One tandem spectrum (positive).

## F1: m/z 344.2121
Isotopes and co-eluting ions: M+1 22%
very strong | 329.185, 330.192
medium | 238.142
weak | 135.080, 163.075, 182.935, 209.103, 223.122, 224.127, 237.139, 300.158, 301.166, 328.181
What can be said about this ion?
The ion is C23H26N3+. A better scan would help confirm this. Some main peaks are unassigned, so the spectrum may be mixed. Elutes at 2.9 min. Energy setting: 35.

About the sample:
Organism: Homo sapiens
Instrument: Thermo Orbitrap Fusion Lumos Tribrid
This injection: material: pre-infusion CD19 CAR-T cells; method: HILIC positive mode; clinical group: leukemia; sample source: CAR-T cells; outcome: Long term responders
Data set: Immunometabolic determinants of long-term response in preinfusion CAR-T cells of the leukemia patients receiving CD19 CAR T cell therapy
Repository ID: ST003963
